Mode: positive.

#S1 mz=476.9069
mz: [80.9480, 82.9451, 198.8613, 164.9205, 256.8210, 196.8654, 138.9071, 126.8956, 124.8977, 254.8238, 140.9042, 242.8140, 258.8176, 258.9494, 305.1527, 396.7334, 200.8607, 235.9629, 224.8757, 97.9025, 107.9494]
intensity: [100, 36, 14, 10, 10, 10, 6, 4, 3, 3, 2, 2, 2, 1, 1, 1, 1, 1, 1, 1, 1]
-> Likely inorganic or metal-containing ion. Estimated probability 0.80. Eluted at 37 s.

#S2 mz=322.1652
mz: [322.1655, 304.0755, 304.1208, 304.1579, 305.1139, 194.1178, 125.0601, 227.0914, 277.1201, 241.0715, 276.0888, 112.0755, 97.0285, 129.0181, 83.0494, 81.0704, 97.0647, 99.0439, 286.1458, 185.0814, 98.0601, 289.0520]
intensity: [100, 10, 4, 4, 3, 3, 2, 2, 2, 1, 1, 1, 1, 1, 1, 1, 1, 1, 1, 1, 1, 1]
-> Tentative composition C17H24NO5+. This spectrum alone may not be enough to confirm it. Eluted at 105 s.

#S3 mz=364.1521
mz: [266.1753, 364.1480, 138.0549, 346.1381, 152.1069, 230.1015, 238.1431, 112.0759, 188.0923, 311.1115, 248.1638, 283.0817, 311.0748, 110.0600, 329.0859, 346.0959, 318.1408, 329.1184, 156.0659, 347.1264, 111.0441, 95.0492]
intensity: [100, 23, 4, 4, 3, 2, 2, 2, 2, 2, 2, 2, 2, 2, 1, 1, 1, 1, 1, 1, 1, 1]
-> Formula candidates: C15H27NO7P+ 0.45. Precursor loses H3PO4 to 266.1753. Eluted at 146 s.

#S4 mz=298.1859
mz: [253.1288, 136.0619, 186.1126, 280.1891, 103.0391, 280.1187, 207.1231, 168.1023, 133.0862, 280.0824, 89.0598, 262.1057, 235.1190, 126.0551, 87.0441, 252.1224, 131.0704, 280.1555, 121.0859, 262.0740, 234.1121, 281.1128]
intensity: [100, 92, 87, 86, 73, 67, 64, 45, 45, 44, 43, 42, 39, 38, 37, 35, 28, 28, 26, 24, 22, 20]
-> Precursor loses C2H7N to 253.1288, C3H9NO2 to 207.1231. Fragments with one fitting formula: 136.0619 C5H6N5+, 133.0862 C6H13O3+, 121.0859 C5H13O3+, 89.0598 C4H9O2+, 87.0441 C4H7O2+. Eluted at 149 s.

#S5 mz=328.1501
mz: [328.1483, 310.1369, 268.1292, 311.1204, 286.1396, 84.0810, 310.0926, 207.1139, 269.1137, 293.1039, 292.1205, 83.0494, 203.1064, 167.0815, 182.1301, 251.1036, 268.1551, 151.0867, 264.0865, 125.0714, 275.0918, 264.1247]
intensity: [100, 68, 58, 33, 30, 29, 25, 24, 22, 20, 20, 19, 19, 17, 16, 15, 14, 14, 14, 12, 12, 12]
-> Precursor loses C2H2O to 286.1396, C2H4O2 to 268.1292, C8H13NO5 to 125.0714. Fragments with one fitting formula: 167.0815 C8H11N2O2+, 151.0867 C8H11N2O+, 125.0714 C6H9N2O+, 84.0810 C5H10N+, 83.0494 C5H7O+. Eluted at 150 s.

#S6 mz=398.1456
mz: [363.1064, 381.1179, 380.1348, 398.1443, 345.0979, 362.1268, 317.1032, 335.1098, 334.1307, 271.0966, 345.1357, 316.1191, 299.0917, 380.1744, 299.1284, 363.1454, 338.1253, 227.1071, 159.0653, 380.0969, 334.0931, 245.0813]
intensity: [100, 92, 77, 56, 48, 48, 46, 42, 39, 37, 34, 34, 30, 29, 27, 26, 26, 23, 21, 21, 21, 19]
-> Formula candidates: C18H24NO9+ 0.90. If C18H24NO9+: assigned ions: 381.1179 C18H21O9+, 380.1348 C18H22NO8+, 363.1064 C18H19O8+, 345.0979 C18H17O7+, 338.1253 C16H20NO7+, 334.0931 C16H16NO7+, 317.1032 C17H17O6+, 316.1191 C17H18NO5+, 299.0917 C17H15O5+, 271.0966 C16H15O4+, 245.0813 C14H13O4+, 227.1071 C15H15O2+, 159.0653 C7H11O4+. Precursor loses NH3 to 381.1179, H2O to 380.1348, C2H4O2 to 338.1253. Eluted at 165 s.

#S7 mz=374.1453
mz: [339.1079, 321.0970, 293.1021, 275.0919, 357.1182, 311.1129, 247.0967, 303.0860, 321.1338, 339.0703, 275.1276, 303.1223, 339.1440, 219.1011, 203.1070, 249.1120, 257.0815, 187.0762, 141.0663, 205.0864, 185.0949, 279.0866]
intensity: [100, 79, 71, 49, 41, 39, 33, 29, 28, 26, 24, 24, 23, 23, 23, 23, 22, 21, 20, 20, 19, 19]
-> Formula candidates: C16H24NO9+ 0.82. Top candidate: [M+NH4]+ of C16H20O9. If C16H24NO9+: peaks explained: 357.1182 C16H21O9+, 339.1079 C16H19O8+, 321.0970 C16H17O7+, 311.1129 C15H19O7+, 303.0860 C16H15O6+, 293.1021 C15H17O6+, 279.0866 C14H15O6+, 275.0919 C15H15O5+, 257.0815 C15H13O4+, 249.1120 C14H17O4+, 247.0967 C14H15O4+, 219.1011 C13H15O3+, 205.0864 C12H13O3+, 203.1070 C13H15O2+, 187.0762 C12H11O2+. Precursor loses NH3 to 357.1182, H2O + NH3 to 339.1079. Eluted at 166 s.

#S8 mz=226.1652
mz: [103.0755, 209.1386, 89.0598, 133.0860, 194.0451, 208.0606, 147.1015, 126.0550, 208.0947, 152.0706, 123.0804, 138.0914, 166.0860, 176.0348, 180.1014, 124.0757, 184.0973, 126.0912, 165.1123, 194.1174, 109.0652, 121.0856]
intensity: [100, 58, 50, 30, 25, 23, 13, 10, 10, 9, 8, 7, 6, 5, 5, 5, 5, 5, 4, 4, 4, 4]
assignment: ["C5H11O2+ (C4H13NO3 lost)", "C9H21O5+ (NH3 lost)", "C4H9O2+ (C5H15NO3 lost)", "C6H13O3+ (C3H11NO2 lost)", null, null, "C7H15O3+ (C2H9NO2 lost)", null, null, null, "C8H11O+ (CH13NO4 lost)", null, null, null, null, null, null, null, null, null, null, null]
-> Tentatively COCCOCCOCCOCCO (C9H20O5, [M+NH4]+). Likely class: Organooxygen compounds. Estimated probability 0.69. Eluted at 169 s.
Ranked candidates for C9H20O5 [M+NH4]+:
- 69% COCCOCCOCCOCCO
- 31% other

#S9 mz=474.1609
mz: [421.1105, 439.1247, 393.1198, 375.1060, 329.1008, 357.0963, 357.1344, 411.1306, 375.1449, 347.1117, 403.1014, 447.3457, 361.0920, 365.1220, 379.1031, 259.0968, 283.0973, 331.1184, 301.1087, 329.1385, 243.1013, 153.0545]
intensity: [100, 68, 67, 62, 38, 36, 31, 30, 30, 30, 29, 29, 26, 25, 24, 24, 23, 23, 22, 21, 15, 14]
assignment: [null, "C20H23O11+ (H2O + NH3 lost)", "C19H21O9+ (CH7NO3 lost)", null, null, "C19H17O7+ (CH11NO5 lost)", null, "C19H23O10+ (CH5NO2 lost)", null, "C18H19O7+ (C2H9NO5 lost)", "C20H19O9+ (H9NO3 lost)", null, "C18H17O8+ (C2H11NO4 lost)", "C18H21O8+ (C2H7NO4 lost)", "C18H19O9+ (C2H9NO3 lost)", "C15H15O4+", "C17H15O4+ (C3H13NO8 lost)", "C18H19O6+ (C2H9NO6 lost)", "C17H17O5+ (C3H11NO7 lost)", "C19H21O5+ (CH7NO7 lost)", "C15H15O3+", "C8H9O3+"]
-> Ion C20H28NO12+, likely [M+NH4]+ of C20H24O12; structure open. Estimated probability 0.88. Eluted at 171 s.

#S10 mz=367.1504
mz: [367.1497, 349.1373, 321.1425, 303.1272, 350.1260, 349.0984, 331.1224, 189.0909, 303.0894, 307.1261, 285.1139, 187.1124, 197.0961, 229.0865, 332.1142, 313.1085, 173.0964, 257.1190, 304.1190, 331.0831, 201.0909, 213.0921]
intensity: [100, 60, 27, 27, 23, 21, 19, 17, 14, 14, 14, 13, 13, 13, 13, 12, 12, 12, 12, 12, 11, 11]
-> Precursor loses H2O + NH3 to 332.1142. Eluted at 172 s.

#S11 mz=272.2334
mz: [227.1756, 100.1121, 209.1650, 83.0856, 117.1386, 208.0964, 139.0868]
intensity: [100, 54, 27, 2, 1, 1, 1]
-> Formula candidates: C14H30N3O2+ 0.81. Top candidate: [M+H]+ of C14H29N3O2. If C14H30N3O2+: assigned ions: 227.1756 C12H23N2O2+, 209.1650 C12H21N2O+, 100.1121 C6H14N+. Precursor loses C2H7N to 227.1756. Eluted at 174 s.

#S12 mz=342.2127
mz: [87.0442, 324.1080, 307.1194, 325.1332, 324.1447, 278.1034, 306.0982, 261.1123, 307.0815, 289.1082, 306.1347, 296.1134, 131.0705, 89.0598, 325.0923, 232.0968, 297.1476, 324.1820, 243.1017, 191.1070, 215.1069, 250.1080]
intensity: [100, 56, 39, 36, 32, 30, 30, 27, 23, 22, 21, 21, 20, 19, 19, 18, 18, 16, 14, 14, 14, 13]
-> Tentative composition C14H32NO8+. This spectrum alone may not be enough to confirm it. Some main peaks are unassigned, so the spectrum may be mixed. Eluted at 181 s.

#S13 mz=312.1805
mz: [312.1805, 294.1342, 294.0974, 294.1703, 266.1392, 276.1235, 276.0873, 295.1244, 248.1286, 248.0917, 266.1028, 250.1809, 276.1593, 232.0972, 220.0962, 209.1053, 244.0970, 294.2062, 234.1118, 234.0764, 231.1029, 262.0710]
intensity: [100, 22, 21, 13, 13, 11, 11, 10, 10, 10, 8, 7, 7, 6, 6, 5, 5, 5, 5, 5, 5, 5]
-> Tentative composition C16H26NO5+. Eluted at 194 s.

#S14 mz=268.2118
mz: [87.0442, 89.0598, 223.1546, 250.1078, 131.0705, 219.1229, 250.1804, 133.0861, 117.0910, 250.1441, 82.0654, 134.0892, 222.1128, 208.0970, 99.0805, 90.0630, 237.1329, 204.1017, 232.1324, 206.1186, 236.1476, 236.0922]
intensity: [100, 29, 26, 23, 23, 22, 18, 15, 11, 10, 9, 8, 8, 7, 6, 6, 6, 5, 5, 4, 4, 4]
assignment: ["C4H7O2+ (C8H23NO3 lost)", "C4H9O2+ (C8H21NO3 lost)", "C10H23O5+ (C2H7N lost)", null, "C6H11O3+ (C6H19NO2 lost)", null, null, "C6H13O3+ (C6H17NO2 lost)", "C6H13O2+ (C6H17NO3 lost)", null, null, null, null, null, "C6H11O+ (C6H19NO4 lost)", null, null, null, null, null, null, null]
-> Ion C12H30NO5+, likely [M+NH4]+ of C12H26O5; structure open. Estimated probability 0.84. Eluted at 212 s.

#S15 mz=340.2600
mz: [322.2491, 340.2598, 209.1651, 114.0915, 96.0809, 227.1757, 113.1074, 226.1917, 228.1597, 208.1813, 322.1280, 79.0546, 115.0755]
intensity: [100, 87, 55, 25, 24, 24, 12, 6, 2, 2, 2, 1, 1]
assignment: ["C18H32N3O2+ (H2O lost)", "C18H34N3O3+ (precursor)", "C12H21N2O+ (C6H13NO2 lost)", "C6H12NO+", "C6H10N+", "C12H23N2O2+ (C6H11NO lost)", "C6H13N2+", "C12H24N3O+ (C6H10O2 lost)", null, null, null, null, null]
-> Likely O=C1CCCCCNC(=O)CCCCCNC(=O)CCCCCN1 (C18H33N3O3, [M+H]+). Likely class: Lactams. Estimated probability 0.75. Eluted at 223 s.
Ranked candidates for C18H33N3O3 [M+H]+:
- 75% O=C1CCCCCNC(=O)CCCCCNC(=O)CCCCCN1
- 25% other

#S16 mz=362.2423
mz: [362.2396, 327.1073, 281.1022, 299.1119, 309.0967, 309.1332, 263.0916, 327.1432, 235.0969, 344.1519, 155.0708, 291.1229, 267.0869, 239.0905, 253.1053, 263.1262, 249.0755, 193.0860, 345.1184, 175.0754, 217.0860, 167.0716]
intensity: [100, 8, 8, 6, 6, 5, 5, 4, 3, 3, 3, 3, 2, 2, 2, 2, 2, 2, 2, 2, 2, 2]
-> Fragments with one fitting formula: 155.0708 C8H11O3+. Eluted at 224 s.

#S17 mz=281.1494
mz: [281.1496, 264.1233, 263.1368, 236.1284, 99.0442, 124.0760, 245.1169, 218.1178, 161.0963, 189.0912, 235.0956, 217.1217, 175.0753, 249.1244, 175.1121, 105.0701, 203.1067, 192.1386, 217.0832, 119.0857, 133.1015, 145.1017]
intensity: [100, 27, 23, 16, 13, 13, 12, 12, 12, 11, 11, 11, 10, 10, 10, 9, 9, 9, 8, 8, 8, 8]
assignment: ["C14H21N2O4+ (precursor)", "C14H18NO4+ (NH3 lost)", null, "C13H18NO3+ (CH3NO lost)", "C5H7O2+ (C9H14N2O2 lost)", "C7H10NO+ (C7H11NO3 lost)", null, "C13H16NO2+ (CH5NO2 lost)", "C11H13O+ (C3H8N2O3 lost)", "C12H13O2+ (C2H8N2O2 lost)", null, null, "C11H11O2+ (C3H10N2O2 lost)", "C13H17N2O3+ (CH4O lost)", "C12H15O+ (C2H6N2O3 lost)", "C8H9+ (C6H12N2O4 lost)", "C13H15O2+ (CH6N2O2 lost)", "C12H18NO+ (C2H3NO3 lost)", null, "C9H11+ (C5H10N2O4 lost)", "C10H13+ (C4H8N2O4 lost)", "C11H13+ (C3H8N2O4 lost)"]
-> Tentative composition C14H21N2O4+. Estimated probability 0.89. Eluted at 231 s.

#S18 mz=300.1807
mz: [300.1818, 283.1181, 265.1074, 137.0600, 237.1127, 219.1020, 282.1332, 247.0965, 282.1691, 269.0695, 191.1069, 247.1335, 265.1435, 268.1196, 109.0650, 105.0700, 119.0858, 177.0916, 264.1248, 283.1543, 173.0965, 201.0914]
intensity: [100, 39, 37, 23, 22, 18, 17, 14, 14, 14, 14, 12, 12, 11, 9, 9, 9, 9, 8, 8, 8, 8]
assignment: ["C15H26NO5+ (precursor)", null, null, "C8H9O2+ (C7H17NO3 lost)", "C13H17O4+ (C2H9NO lost)", "C13H15O3+ (C2H11NO2 lost)", null, null, "C15H24NO4+ (H2O lost)", null, "C12H15O2+ (C3H11NO3 lost)", "C15H19O3+ (2 H2O + NH3 lost)", "C15H21O4+ (H2O + NH3 lost)", null, "C7H9O+ (C8H17NO4 lost)", "C8H9+ (C7H17NO5 lost)", "C9H11+ (C6H15NO5 lost)", null, null, "C15H23O5+ (NH3 lost)", "C12H13O+ (C3H13NO4 lost)", "C13H13O2+ (C2H13NO3 lost)"]
-> Ion formula C15H26NO5+; adduct and structure open. Estimated probability 0.91. Eluted at 242 s.

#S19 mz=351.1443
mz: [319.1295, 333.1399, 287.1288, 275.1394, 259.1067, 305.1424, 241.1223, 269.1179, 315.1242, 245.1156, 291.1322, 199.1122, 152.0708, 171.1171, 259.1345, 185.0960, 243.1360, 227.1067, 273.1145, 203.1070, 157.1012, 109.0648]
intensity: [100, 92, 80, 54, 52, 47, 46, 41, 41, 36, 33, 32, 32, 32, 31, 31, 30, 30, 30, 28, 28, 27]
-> Precursor loses 2 H2O to 315.1242, CH2O2 + H2O to 287.1288. Fragments with one fitting formula: 171.1171 C13H15+, 157.1012 C12H13+, 152.0708 C8H10NO2+, 109.0648 C7H9O+. Eluted at 248 s.

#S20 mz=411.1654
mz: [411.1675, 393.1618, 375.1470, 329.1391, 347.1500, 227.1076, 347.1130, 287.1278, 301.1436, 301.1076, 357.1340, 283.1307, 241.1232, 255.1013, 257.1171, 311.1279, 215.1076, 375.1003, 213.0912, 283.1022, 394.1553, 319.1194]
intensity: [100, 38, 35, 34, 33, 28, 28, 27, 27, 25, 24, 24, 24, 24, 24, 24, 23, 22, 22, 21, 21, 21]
assignment: ["C20H27O9+ (precursor)", null, null, "C19H21O5+ (CH6O4 lost)", "C19H23O6+ (CH2O2 + H2O lost)", "C15H15O2+ (C5H12O7 lost)", "C18H19O7+ (C2H8O2 lost)", "C17H19O4+ (C3H8O5 lost)", "C18H21O4+ (C2H6O5 lost)", "C17H17O5+ (C3H10O4 lost)", "C20H21O6+ (3 H2O lost)", null, "C16H17O2+ (C4H10O7 lost)", null, "C16H17O3+ (C4H10O6 lost)", "C19H19O4+ (CH8O5 lost)", "C14H15O2+ (C6H12O7 lost)", null, "C14H13O2+ (C6H14O7 lost)", "C10H19O9+ (C10H8 lost)", null, "C17H19O6+ (C3H8O3 lost)"]
-> Ion formula C20H27O9+; adduct and structure open. Likely class: Prenol lipids. Estimated probability 1.00. Eluted at 249 s.

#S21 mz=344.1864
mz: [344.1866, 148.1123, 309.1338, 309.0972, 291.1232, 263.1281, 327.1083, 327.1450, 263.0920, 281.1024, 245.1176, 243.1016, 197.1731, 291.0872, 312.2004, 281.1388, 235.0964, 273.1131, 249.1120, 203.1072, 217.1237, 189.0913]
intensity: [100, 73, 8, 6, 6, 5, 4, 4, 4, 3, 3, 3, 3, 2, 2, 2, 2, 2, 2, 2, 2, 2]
assignment: ["C20H26NO4+ (precursor)", "C10H14N+ (C10H12O4 lost)", null, null, null, "C15H19O4+ (C5H7N lost)", null, null, null, null, "C15H17O3+ (C5H9NO lost)", null, null, null, null, null, null, null, null, null, null, null]
-> Tentative composition C20H26NO4+. Estimated probability 0.85. Eluted at 251 s.

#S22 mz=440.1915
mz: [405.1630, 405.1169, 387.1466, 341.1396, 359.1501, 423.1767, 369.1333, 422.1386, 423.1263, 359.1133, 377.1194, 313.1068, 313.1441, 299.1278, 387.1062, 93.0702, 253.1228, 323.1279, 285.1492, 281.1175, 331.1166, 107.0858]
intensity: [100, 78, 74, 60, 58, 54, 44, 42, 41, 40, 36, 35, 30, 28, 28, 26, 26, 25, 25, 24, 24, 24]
assignment: [null, null, null, "C20H21O5+ (CH9NO4 lost)", "C20H23O6+ (CH7NO3 lost)", null, "C21H21O6+ (H9NO3 lost)", null, null, "C19H19O7+ (C2H11NO2 lost)", null, "C18H17O5+ (C3H13NO4 lost)", "C19H21O4+ (C2H9NO5 lost)", "C18H19O4+ (C3H11NO5 lost)", null, "C7H9+", null, "C20H19O4+ (CH11NO5 lost)", "C18H21O3+ (C3H9NO6 lost)", "C18H17O3+ (C3H13NO6 lost)", "C18H19O6+ (C3H11NO3 lost)", "C8H11+"]
-> Ion C21H30NO9+, likely [M+NH4]+ of C21H26O9; structure open. Estimated probability 0.90. Eluted at 254 s.

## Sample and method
Organism listed for the study: Coral reef
Sample metadata: setting: coral reef, Mo'orea (mesocosm incubation); material: seawater exudate (dissolved organic matter)
Project: IIN - Coral Reef Metabolites Moorea
